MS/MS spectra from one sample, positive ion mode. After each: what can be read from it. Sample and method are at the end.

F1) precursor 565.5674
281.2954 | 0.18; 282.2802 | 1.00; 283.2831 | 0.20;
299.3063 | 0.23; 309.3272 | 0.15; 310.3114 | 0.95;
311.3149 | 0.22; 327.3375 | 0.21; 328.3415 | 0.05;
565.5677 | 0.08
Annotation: Likely N-[2-(hexadecanoylamino)ethyl]octadecanamide, CCCCCCCCCCCCCCCCCC(=O)NCCNC(=O)CCCCCCCCCCCCCCC or a close isomer (C36H72N2O2, [M+H]+). Likely class: Fatty Acyls. Confidence 0.73. tR 10.0 min.
Structure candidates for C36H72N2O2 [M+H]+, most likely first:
N-[2-(hexadecanoylamino)ethyl]octadecanamide, CCCCCCCCCCCCCCCCCC(=O)NCCNC(=O)CCCCCCCCCCCCCCC 0.73
not listed 0.27
Peak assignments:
281.2954 C18H37N2+
282.2802 C18H36NO+
299.3063 C18H39N2O+
309.3272 C20H41N2+
310.3114 C20H40NO+
327.3375 C20H43N2O+
565.5677 C36H73N2O2+ (precursor)

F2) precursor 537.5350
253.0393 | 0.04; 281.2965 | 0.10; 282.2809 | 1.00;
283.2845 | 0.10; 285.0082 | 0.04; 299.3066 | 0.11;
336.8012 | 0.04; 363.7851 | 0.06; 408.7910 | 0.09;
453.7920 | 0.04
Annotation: Tentatively N-[2-(hexadecanoylamino)ethyl]hexadecanamide, CCCCCCCCCCCCCCCC(=O)NCCNC(=O)CCCCCCCCCCCCCCC or a related isomer (C34H68N2O2, [M+H]+). Confidence 0.63. tR 10.2 min.
Structure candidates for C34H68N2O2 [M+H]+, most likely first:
N-[2-(hexadecanoylamino)ethyl]hexadecanamide, CCCCCCCCCCCCCCCC(=O)NCCNC(=O)CCCCCCCCCCCCCCC 0.63
not listed 0.37
Peak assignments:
281.2965 C18H37N2+
282.2809 C18H36NO+
299.3066 C18H39N2O+

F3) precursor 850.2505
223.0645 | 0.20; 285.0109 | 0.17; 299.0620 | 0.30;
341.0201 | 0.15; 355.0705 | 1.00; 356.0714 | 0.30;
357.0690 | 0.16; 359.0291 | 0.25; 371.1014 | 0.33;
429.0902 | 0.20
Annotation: Reads as siloxane background ion. Confidence 0.95. tR 10.5 min.

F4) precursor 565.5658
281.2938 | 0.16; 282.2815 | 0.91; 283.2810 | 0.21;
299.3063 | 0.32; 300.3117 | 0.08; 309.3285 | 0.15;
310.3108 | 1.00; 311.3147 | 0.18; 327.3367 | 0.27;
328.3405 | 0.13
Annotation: Likely N-[2-(hexadecanoylamino)ethyl]octadecanamide, CCCCCCCCCCCCCCCCCC(=O)NCCNC(=O)CCCCCCCCCCCCCCC or a close isomer (C36H72N2O2, [M+H]+). Likely class: Fatty Acyls. Confidence 0.73. tR 10.6 min.
Structure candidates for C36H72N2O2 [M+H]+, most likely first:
N-[2-(hexadecanoylamino)ethyl]octadecanamide, CCCCCCCCCCCCCCCCCC(=O)NCCNC(=O)CCCCCCCCCCCCCCC 0.73
not listed 0.27
Peak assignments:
282.2815 C18H36NO+
299.3063 C18H39N2O+
309.3285 C20H41N2+
310.3108 C20H40NO+
327.3367 C20H43N2O+

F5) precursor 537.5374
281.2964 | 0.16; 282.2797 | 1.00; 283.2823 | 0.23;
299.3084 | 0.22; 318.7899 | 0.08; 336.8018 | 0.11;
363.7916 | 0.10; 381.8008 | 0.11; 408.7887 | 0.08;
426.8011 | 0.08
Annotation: Tentatively N-[2-(hexadecanoylamino)ethyl]hexadecanamide, CCCCCCCCCCCCCCCC(=O)NCCNC(=O)CCCCCCCCCCCCCCC or a related isomer (C34H68N2O2, [M+H]+). A better scan would help confirm this. Confidence 0.68. tR 10.7 min.
Structure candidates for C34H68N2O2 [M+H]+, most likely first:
N-[2-(hexadecanoylamino)ethyl]hexadecanamide, CCCCCCCCCCCCCCCC(=O)NCCNC(=O)CCCCCCCCCCCCCCC 0.68
not listed 0.32
Peak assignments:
281.2964 C18H37N2+
282.2797 C18H36NO+
299.3084 C18H39N2O+

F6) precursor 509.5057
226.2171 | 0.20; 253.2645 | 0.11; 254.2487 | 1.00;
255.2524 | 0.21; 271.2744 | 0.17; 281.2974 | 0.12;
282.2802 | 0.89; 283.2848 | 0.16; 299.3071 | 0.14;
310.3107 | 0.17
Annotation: Tentatively N-[2-(tetradecanoylamino)ethyl]hexadecanamide, CCCCCCCCCCCCCCCC(=O)NCCNC(=O)CCCCCCCCCCCCC or a related isomer (C32H64N2O2, [M+H]+). Likely class: Fatty Acyls. Confidence 0.50. tR 10.7 min.
Structure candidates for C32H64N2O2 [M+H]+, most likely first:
N-[2-(tetradecanoylamino)ethyl]hexadecanamide, CCCCCCCCCCCCCCCC(=O)NCCNC(=O)CCCCCCCCCCCCC 0.50
not listed 0.50
Peak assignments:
226.2171 C14H28NO+
253.2645 C16H33N2+
254.2487 C16H32NO+
271.2744 C16H35N2O+
281.2974 C18H37N2+
282.2802 C18H36NO+
299.3071 C18H39N2O+
310.3107 C20H40NO+

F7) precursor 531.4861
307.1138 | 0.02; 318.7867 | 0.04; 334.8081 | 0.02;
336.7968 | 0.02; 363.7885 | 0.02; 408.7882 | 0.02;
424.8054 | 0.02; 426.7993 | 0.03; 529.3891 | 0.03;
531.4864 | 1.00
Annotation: Ion formula C32H64N2NaO2+; adduct and structure open. This ion alone may not settle the call. tR 10.7 min.

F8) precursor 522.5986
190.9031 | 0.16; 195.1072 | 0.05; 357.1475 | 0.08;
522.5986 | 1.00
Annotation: Ion formula probably C36H76N+. A better scan would help confirm this. tR 10.8 min.

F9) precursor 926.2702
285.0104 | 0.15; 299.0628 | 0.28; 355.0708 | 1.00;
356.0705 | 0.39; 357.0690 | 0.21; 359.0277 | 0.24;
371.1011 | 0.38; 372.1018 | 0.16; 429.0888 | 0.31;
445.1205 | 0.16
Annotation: Reads as siloxane background ion. Confidence 0.95. tR 10.9 min.

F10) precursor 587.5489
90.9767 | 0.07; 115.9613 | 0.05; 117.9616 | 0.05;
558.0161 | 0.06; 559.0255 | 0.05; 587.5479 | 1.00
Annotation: Reads as inorganic or metal-containing ion. Confidence 0.65. tR 11.1 min.

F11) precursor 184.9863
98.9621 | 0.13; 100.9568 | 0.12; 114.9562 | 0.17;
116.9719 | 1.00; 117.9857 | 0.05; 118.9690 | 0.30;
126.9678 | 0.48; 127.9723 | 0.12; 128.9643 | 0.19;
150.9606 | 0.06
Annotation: Reads as inorganic or metal-containing ion. Confidence 0.80. tR 11.2 min.

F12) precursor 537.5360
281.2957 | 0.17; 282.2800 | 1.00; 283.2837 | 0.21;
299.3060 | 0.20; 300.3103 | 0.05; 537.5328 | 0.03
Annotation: Tentatively N-[2-(hexadecanoylamino)ethyl]hexadecanamide, CCCCCCCCCCCCCCCC(=O)NCCNC(=O)CCCCCCCCCCCCCCC or a related isomer (C34H68N2O2, [M+H]+). Confidence 0.68. tR 11.6 min.
Structure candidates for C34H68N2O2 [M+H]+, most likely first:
N-[2-(hexadecanoylamino)ethyl]hexadecanamide, CCCCCCCCCCCCCCCC(=O)NCCNC(=O)CCCCCCCCCCCCCCC 0.68
not listed 0.32
Peak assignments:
281.2957 C18H37N2+
282.2800 C18H36NO+
299.3060 C18H39N2O+
537.5328 C34H69N2O2+ (precursor)

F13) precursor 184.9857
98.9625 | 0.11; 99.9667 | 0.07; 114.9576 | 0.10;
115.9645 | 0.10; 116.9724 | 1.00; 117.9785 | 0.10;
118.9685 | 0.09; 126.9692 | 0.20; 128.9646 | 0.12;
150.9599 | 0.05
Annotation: Reads as inorganic or metal-containing ion. Confidence 0.80. tR 11.6 min.

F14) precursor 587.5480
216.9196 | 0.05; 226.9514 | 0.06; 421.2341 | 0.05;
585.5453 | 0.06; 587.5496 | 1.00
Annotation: Reads as inorganic or metal-containing ion. Confidence 0.65. tR 11.7 min.

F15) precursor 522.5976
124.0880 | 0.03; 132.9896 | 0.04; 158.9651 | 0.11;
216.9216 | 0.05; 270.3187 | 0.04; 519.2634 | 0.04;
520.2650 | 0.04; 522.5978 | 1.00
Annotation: Ion formula probably C36H76N+. tR 12.0 min.

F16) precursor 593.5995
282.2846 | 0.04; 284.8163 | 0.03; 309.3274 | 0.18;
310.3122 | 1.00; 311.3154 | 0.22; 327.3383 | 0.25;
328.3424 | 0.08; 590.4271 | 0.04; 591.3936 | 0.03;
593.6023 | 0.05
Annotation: Ion formula probably C38H77N2O2+. The call may need more than this one scan. Confidence 0.77. tR 12.0 min.
Structure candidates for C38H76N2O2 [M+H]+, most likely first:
CCCCCCCCCCCCCCCCCC(=O)NCCNC(=O)CCCCCCCCCCCCCCCCC 0.52
N-(2-aminoethyl)-N-octadecanoyloctadecanamide, CCCCCCCCCCCCCCCCCC(=O)N(CCN)C(=O)CCCCCCCCCCCCCCCCC 0.03
not listed 0.45
Peak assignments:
309.3274 C20H41N2+
310.3122 C20H40NO+
327.3383 C20H43N2O+
593.6023 C38H77N2O2+ (precursor)

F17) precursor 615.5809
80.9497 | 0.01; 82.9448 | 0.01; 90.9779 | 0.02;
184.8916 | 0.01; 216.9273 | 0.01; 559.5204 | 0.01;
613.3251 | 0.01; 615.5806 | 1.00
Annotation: Ion formula C38H76N2NaO2+; adduct and structure open. This ion alone may not settle the call. tR 12.1 min.

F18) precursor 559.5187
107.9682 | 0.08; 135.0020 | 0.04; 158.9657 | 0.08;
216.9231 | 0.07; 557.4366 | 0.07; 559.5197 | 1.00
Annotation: Reads as inorganic or metal-containing ion. A better scan would help confirm this. Confidence 0.78. tR 12.1 min.

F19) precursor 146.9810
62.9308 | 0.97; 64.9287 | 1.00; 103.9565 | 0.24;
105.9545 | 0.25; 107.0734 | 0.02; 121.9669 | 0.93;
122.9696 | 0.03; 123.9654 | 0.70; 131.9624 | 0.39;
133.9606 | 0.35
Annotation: Reads as inorganic or metal-containing ion. Confidence 0.80. tR 12.1 min.

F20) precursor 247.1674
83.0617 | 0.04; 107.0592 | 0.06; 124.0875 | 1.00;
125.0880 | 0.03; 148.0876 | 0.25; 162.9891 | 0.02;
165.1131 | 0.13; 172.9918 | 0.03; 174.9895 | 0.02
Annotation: Ion formula probably C12H19N6+. This ion alone may not settle the call. Confidence 0.77. tR 12.1 min.
Peak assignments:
124.0875 C6H10N3+
148.0876 C8H10N3+

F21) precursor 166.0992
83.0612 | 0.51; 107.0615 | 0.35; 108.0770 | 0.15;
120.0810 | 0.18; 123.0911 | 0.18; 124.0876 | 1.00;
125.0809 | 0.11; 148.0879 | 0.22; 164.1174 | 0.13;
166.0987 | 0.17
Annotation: Likely formula C8H11N3O ([M+H]+, ion C8H12N3O+). Confidence 0.85. tR 12.2 min.
Peak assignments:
83.0612 C4H7N2+
107.0615 C6H7N2+
124.0876 C6H10N3+
148.0879 C8H10N3+
166.0987 C8H12N3O+ (precursor)

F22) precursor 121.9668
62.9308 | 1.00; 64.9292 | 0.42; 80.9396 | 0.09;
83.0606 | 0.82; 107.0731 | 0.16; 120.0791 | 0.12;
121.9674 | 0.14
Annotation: Reads as inorganic or metal-containing ion. Confidence 0.80. tR 12.2 min.

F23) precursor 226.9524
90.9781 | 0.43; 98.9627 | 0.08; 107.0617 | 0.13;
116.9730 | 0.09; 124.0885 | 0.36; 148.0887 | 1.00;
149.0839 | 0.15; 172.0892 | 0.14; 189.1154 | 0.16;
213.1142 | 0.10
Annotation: Reads as inorganic or metal-containing ion. A better scan would help confirm this. Confidence 0.78. tR 12.2 min.

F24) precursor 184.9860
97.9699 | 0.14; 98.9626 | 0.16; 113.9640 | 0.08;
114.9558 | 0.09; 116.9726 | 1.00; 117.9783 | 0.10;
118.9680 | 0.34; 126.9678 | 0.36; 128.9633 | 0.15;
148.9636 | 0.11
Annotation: Reads as inorganic or metal-containing ion. Confidence 0.80. tR 12.3 min.

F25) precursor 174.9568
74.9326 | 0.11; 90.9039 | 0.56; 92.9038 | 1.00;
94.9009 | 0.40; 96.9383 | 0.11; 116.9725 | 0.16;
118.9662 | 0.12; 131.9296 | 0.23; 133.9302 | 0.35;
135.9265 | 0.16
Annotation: Reads as inorganic or metal-containing ion. Confidence 0.80. tR 12.3 min.

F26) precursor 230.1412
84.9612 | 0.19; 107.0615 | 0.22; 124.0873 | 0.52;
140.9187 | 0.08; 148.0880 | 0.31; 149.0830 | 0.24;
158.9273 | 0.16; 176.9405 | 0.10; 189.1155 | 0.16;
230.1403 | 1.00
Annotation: Ion formula probably C12H16N5+. A better scan would help confirm this. Confidence 0.88. tR 12.3 min.
Peak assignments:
107.0615 C6H7N2+
124.0873 C6H10N3+
148.0880 C8H10N3+
149.0830 C7H9N4+
230.1403 C12H16N5+ (precursor)

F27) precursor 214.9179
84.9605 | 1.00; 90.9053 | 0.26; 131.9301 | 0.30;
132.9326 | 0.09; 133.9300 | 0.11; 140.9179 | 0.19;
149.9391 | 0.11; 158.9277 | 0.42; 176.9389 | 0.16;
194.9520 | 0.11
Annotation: Reads as inorganic or metal-containing ion. Confidence 0.80. tR 12.3 min.

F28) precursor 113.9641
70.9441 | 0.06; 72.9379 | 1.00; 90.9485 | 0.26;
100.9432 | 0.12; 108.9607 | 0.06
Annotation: Reads as iron adduct ion (FeC2H4NO+). Confidence 0.95. tR 12.4 min.

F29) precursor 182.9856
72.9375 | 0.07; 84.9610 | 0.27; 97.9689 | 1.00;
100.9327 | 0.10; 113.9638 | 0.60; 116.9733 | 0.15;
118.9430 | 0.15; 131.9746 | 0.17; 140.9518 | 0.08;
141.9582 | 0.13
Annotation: Reads as inorganic or metal-containing ion. Confidence 0.80. tR 12.4 min.

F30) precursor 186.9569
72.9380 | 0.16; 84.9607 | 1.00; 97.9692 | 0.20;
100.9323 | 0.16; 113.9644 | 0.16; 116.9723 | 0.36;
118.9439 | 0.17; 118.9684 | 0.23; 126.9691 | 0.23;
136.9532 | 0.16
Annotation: Reads as inorganic or metal-containing ion. Confidence 0.80. tR 12.4 min.

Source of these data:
Source: Acinonyx jubatus
Acquired on: maXis
Study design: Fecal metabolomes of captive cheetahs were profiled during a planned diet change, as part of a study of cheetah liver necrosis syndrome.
Extract: 50% methanol
Material: feces
Method: C18 UHPLC, maXis Q-TOF, positive mode
Treatment: diet transition phase 2
Project: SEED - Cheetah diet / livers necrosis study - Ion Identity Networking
Keywords: cheetah, liver, diet, food, fecal
